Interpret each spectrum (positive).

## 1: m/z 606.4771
69.0705 : 84 [C5H9+], 83.0858 : 98 [C6H11+], 95.0858 : 111 [C7H11+], 109.1016 : 104 [C8H13+], 124.0064 : 573 [C2H6NO3S+],
252.2693 : 129 [C17H34N+], 334.2410 : 999 [C17H36NO3S+], 338.2357 : 79 [C16H36NO4S+], 352.2523 : 783 [C17H38NO4S+], 588.4704 : 200
What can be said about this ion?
Likely formula C33H67NO6S ([M+H]+, ion C33H68NO6S+). Class: Fatty Acyls. Estimated probability 0.84. tR 545 s.
Chance of each structure for C33H67NO6S [M+H]+: 0.07 CC(C)CCCCCCCCCCCC(O)C(=O)NC(CS(=O)(=O)O)C(O)CCCCCCCCCCCC(C)C (in silico); 0.04 CCCCCCCCCCCCCCC(O)C(=O)NC(CS(=O)(=O)O)C(O)CCCCCCCCCCCCCC; 0.89 something else

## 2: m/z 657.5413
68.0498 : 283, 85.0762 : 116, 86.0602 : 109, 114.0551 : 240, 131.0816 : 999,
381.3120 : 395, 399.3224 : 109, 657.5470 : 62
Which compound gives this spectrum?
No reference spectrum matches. Candidate ion formulas, none certain: C37H73N2O7+ (87% of fragment height). Under C37H73N2O7+: peaks explained: 399.3224 C22H43N2O4+, 381.3120 C22H41N2O3+, 131.0816 C5H11N2O2+, 114.0551 C5H8NO2+, 86.0602 C4H8NO+, 85.0762 C4H9N2+, 68.0498 C4H6N+. tR 545 s.

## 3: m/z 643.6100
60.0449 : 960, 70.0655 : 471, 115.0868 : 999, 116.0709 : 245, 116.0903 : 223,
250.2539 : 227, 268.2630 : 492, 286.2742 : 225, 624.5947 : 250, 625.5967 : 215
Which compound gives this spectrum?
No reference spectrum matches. No formula scored well. Fragments with one fitting formula: 116.0709 C5H10NO2+, 115.0868 C5H11N2O+, 70.0655 C4H8N+, 60.0449 C2H6NO+. Possible markers: 70.0655 (proline immonium). tR 550 s.

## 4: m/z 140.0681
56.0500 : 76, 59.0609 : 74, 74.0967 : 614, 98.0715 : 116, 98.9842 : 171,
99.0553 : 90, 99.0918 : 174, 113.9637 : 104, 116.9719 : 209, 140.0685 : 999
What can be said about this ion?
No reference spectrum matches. No formula scored well. Fragments with one fitting formula: 99.0553 C4H7N2O+, 98.0715 C4H8N3+, 56.0500 C3H6N+. tR 555 s.

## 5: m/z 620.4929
69.0701 : 106 [C5H9+], 81.0700 : 109 [C6H9+], 95.0857 : 144 [C7H11+], 109.1013 : 107 [C8H13+], 124.0063 : 527 [C2H6NO3S+],
252.2690 : 125 [C17H34N+], 334.2409 : 999 [C17H36NO3S+], 335.2446 : 79, 352.2518 : 673 [C17H38NO4S+], 602.4780 : 149
What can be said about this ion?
[M+H]+ of C34H69NO6S; a weak lead is Sulfobacin A, CC(C)CCCCCCCCCCCC(O)CC(=O)NC(CS(=O)(=O)O)C(O)CCCCCCCCCCCC(C)C or something close to it. Class: Fatty Acyls. Estimated probability 0.51. tR 559 s.
Chance of each structure for C34H69NO6S [M+H]+: 0.37 Sulfobacin A, CC(C)CCCCCCCCCCCC(O)CC(=O)NC(CS(=O)(=O)O)C(O)CCCCCCCCCCCC(C)C; 0.09 CCCCCCCCCCCCCCCC(O)C(=O)NC(CS(=O)(=O)O)C(O)CCCCCCCCCCCCCC; 0.54 something else

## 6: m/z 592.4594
69.0701 : 98 [C5H9+], 71.0857 : 70 [C5H11+], 109.1019 : 90 [C8H13+], 124.0063 : 374 [C2H6NO3S+], 252.2687 : 196 [C17H34N+],
258.2417 : 199, 262.2521 : 413 [C18H32N+], 334.2413 : 999 [C17H36NO3S+], 352.2526 : 291 [C17H38NO4S+], 574.4509 : 318 [C32H64NO5S+ loss of H2O]
What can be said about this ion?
[M+H]+ of C32H65NO6S; a weak lead is CC(C)CCCCCCCCCCCC(O)C(CS(=O)(=O)O)NC(=O)C(O)CCCCCCCCCCC(C)C or something close to it. Class: Fatty Acyls. Estimated probability 0.51. tR 559 s.
Chance of each structure for C32H65NO6S [M+H]+: 0.35 CC(C)CCCCCCCCCCCC(O)C(CS(=O)(=O)O)NC(=O)C(O)CCCCCCCCCCC(C)C; 0.12 CCCCCCCCCCCCCCC(O)C(CS(=O)(=O)O)NC(=O)C(O)CCCCCCCCCCCCC; 0.53 something else

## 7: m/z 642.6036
60.0448 : 969 [C2H6NO+], 70.0654 : 319 [C4H8N+], 115.0867 : 999, 236.2371 : 142 [C16H30N+], 250.2530 : 388 [C17H32N+],
254.2480 : 282 [C16H32NO+], 268.2634 : 675 [C17H34NO+], 286.2733 : 188 [C17H36NO2+], 365.3172 : 146, 624.5929 : 501 [C39H78NO4+ loss of H2O]
Which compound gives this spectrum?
Composition C39H80NO5+; not identified further. Class: Sphingolipids. Estimated probability 1.00. tR 567 s.

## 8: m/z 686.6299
57.0705 : 192 [C4H9+], 60.0448 : 999 [C2H6NO+], 81.0703 : 271 [C6H9+], 95.0857 : 316 [C7H11+], 250.2526 : 431 [C17H32N+],
268.2622 : 616, 282.2799 : 295 [C18H36NO+], 286.2754 : 194 [C17H36NO2+], 650.6122 : 179, 668.6213 : 468 [C41H82NO5+ loss of H2O]
Best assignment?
Likely formula C41H83NO6 ([M+H]+, ion C41H84NO6+). Estimated probability 0.71. tR 578 s.

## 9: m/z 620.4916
81.0702 : 98 [C6H9+], 95.0855 : 108 [C7H11+], 109.1013 : 90 [C8H13+], 123.1169 : 95 [C9H15+], 124.0064 : 547 [C2H6NO3S+],
252.2686 : 102 [C17H34N+], 334.2409 : 999 [C17H36NO3S+], 352.2520 : 785 [C17H38NO4S+], 584.4716 : 99 [C34H66NO4S+ loss of 2 H2O], 602.4796 : 190 [C34H68NO5S+ loss of H2O]
What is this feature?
[M+H]+ of C34H69NO6S; a weak lead is Sulfobacin A, CC(C)CCCCCCCCCCCC(O)CC(=O)NC(CS(=O)(=O)O)C(O)CCCCCCCCCCCC(C)C or something close to it. Class: Fatty Acyls. Estimated probability 0.51. tR 591 s.
Chance of each structure for C34H69NO6S [M+H]+: 0.37 Sulfobacin A, CC(C)CCCCCCCCCCCC(O)CC(=O)NC(CS(=O)(=O)O)C(O)CCCCCCCCCCCC(C)C; 0.09 CCCCCCCCCCCCCCCC(O)C(=O)NC(CS(=O)(=O)O)C(O)CCCCCCCCCCCCCC; 0.54 something else

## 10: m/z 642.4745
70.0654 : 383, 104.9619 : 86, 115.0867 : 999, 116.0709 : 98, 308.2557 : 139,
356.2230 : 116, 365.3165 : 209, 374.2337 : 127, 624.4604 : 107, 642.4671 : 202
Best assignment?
Composition C34H69NNaO6S+; not identified further. This ion alone may not settle the call. tR 592 s.

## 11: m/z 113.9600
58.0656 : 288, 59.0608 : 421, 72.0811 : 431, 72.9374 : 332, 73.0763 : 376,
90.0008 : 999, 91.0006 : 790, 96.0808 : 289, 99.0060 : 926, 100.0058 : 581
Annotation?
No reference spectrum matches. No formula scored well. tR 595 s.

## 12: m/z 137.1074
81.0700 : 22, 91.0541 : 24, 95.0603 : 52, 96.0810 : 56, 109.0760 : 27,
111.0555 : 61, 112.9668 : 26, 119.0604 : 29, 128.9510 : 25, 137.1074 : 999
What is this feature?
Composition C8H13N2+; not identified further. tR 600 s.

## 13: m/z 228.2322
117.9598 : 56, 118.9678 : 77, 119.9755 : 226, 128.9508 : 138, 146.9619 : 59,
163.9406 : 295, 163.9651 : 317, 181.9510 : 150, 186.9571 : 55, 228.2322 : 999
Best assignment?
Reads as inorganic or metal-containing ion. Estimated probability 0.80. tR 610 s.

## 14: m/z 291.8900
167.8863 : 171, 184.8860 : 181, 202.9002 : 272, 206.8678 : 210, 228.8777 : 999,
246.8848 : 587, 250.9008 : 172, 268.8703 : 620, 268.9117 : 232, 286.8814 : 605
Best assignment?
Reads as inorganic or metal-containing ion. Estimated probability 0.80. tR 621 s.

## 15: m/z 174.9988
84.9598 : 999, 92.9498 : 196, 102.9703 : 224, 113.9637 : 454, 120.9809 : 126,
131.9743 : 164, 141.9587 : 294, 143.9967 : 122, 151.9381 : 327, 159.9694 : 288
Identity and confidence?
Reads as inorganic or metal-containing ion. Estimated probability 0.80. tR 627 s.

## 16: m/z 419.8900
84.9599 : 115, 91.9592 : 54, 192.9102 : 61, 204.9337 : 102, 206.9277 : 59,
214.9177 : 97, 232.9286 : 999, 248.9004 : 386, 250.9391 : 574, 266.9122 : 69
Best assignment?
Reads as inorganic or metal-containing ion. Estimated probability 0.80. tR 628 s.

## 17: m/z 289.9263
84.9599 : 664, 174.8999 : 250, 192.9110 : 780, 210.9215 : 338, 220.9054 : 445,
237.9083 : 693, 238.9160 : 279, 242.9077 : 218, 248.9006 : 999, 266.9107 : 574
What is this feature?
Reads as inorganic or metal-containing ion. Estimated probability 0.80. tR 629 s.

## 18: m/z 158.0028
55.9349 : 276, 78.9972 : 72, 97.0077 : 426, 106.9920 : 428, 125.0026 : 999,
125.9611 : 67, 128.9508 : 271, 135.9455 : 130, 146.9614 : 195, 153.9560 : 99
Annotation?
Reads as inorganic or metal-containing ion. This scan alone may not settle the call. Estimated probability 0.78. tR 630 s.

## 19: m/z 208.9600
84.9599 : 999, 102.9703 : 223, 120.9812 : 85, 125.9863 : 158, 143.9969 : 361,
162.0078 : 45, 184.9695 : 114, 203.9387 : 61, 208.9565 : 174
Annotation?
Reads as inorganic or metal-containing ion. Estimated probability 0.80. tR 643 s.

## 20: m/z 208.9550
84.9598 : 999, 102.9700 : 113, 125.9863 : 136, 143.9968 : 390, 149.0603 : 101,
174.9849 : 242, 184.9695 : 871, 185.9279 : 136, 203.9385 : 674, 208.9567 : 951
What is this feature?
Reads as inorganic or metal-containing ion. Estimated probability 0.80. tR 654 s.

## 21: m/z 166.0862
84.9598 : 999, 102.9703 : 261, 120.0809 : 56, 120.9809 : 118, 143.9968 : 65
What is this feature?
Composition C9H12NO2+; not identified further. Much of the strong signal is not assigned to this ion. tR 668 s.

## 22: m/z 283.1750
50.9709 : 50, 73.0286 : 51 [C3H5O2+], 83.1042 : 52, 84.9597 : 78, 89.0599 : 999 [C4H9O2+ loss of C8H18O5],
113.0541 : 49, 133.0864 : 418 [C6H13O3+ loss of C6H14O4], 177.1128 : 78 [C8H17O4+ loss of C4H10O3], 260.8721 : 59, 268.9605 : 53
What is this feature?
[M+H]+ of C12H26O7; probably Hexaethylene glycol, OCCOCCOCCOCCOCCOCCO or a near isomer. Class: Organooxygen compounds. Estimated probability 0.79. tR 673 s.
Chance of each structure for C12H26O7 [M+H]+: 0.40 Hexaethylene glycol, OCCOCCOCCOCCOCCOCCO; 0.60 something else

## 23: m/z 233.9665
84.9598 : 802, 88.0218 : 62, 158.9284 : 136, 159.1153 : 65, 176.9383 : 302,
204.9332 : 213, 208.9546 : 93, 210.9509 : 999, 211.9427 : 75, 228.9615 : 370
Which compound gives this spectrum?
Reads as inorganic or metal-containing ion. Estimated probability 0.80. tR 685 s.

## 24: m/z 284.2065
59.0023 : 46, 71.0146 : 48, 73.0287 : 138 [C3H5O2+], 84.9599 : 87, 89.0599 : 999 [C4H9O2+ loss of C8H21NO4],
115.9712 : 55, 130.0636 : 57, 133.0860 : 358 [C6H13O3+ loss of C6H17NO3], 239.1488 : 425 [C10H23O6+ loss of C2H7N]
Annotation?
Likely formula C12H26O6 ([M+NH4]+, ion C12H30NO6+). Class: Organooxygen compounds. Estimated probability 0.90. tR 696 s.
Chance of each structure for C12H26O6 [M+NH4]+: 0.33 3,6,9,12,15-Pentaoxaheptadecan-1-ol, CCOCCOCCOCCOCCOCCO; 0.67 something else

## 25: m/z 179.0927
73.0287 : 140, 95.0604 : 199 [C5H7N2+ loss of C3H4N2O], 120.0559 : 45 [C6H6N3+ loss of C2H5NO], 137.0823 : 999 [C6H9N4+ loss of C2H2O], 147.0442 : 91,
179.0929 : 151 [precursor]
Identity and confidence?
Composition C8H11N4O+; not identified further. This scan alone may not settle the call. Estimated probability 0.98. tR 720 s.

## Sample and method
MS platform: Q Exactive
Run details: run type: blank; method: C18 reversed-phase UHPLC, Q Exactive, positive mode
Data set: EMP 500 Metabolomics
